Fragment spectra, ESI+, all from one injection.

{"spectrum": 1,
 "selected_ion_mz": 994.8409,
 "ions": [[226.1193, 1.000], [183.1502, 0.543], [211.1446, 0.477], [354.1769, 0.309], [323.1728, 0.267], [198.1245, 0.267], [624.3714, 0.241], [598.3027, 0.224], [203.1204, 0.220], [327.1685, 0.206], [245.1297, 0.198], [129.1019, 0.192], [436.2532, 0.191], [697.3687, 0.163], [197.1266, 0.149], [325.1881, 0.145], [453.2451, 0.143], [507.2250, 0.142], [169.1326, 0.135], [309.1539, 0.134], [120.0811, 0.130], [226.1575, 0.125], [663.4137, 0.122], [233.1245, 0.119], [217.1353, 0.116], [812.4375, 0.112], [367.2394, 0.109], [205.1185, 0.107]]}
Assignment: Small ions: 120.0811 C8H10N+. It comes off at 5.1 min.

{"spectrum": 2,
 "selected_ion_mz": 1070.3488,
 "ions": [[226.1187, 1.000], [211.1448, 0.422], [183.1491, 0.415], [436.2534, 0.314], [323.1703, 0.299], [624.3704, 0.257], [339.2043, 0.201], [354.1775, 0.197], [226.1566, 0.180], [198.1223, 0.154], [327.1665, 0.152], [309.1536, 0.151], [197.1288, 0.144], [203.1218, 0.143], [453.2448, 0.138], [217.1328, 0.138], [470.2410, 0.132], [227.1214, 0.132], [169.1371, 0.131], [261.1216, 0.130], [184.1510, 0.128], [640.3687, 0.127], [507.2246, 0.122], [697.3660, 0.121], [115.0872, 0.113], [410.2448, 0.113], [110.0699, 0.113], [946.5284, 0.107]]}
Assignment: Tentative composition C41H67N7O18P3S+. It comes off at 5.2 min.
Assigned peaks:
226.1566 C9H25NO3P+
203.1218 C9H19N2OS+
197.1288 C10H17N2O2+
183.1491 C10H19N2O+
115.0872 C5H11N2O+
Candidates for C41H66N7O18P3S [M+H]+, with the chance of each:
3-oxo-(8Z,11Z,14Z)-eicosatrienoyl-CoA, CCCCCC=CCC=CCC=CCCCCC(=O)CC(=O)SCCNC(=O)CCNC(=O)C(O)C(C)(C)COP(=O)(O)OP(=O)(O)OCC1OC(n2cnc3c(N)ncnc32)C(O)C1OP(=O)(O)O (0.11)
hydroxy-(8Z,11Z,14Z,17Z)-eicosatetraenoyl-CoA, CCC=CCC=CCC=CCC=CCCCCC(O)CC(=O)SCCNC(=O)CCNC(=O)C(O)C(C)(C)COP(=O)(O)OP(=O)(O)OCC1OC(n2cnc3c(N)ncnc32)C(O)C1OP(=O)(O)O (0.08)
3-oxo-(11Z,14Z,17Z)-eicosatrienoyl-CoA, CCC=CCC=CCC=CCCCCCCCC(=O)CC(=O)SCCN=C(O)CCN=C(O)C(O)C(C)(C)COP(=O)(O)OP(=O)(O)OCC1OC(n2cnc3c(N)ncnc32)C(O)C1OP(=O)(O)O (0.05)
14,15-epoxy-(5Z,8Z,11Z)-eicosatrienoyl-CoA, CCCCCC1OC1CC=CCC=CCC=CCCCC(=O)SCCNC(=O)CCNC(=O)C(O)C(C)(C)COP(=O)(O)OP(=O)(O)OCC1OC(n2cnc3c(N)ncnc32)C(O)C1OP(=O)(O)O (0.04)
15-hydroxy-(5Z,8Z,11Z,13E)-eicosatetraenoyl-CoA, CCCCCC(O)C=CC=CCC=CCC=CCCCC(=O)SCCNC(=O)CCNC(=O)C(O)C(C)(C)COP(=O)(O)OP(=O)(O)OCC1OC(n2cnc3c(N)ncnc32)C(O)C1OP(=O)(O)O (0.04)
something else (0.68)

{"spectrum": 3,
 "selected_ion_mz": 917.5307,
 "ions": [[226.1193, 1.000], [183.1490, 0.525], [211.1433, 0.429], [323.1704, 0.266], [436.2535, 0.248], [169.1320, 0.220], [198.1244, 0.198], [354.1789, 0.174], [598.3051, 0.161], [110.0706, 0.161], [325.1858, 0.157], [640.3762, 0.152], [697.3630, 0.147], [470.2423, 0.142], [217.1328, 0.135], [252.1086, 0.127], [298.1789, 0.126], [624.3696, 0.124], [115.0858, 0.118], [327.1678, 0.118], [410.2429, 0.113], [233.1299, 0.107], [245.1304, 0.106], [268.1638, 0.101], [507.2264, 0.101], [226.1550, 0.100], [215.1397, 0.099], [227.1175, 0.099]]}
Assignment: Small ions: 115.0858 C5H11N2O+, 110.0706 C5H8N3+. It comes off at 5.2 min.

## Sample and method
Source: Homo sapiens
Mass spectrometer: maXis
Extract: methanol-water (4:1)
Method: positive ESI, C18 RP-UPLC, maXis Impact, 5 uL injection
Clinical group: healthy
Material: breast milk
Accession: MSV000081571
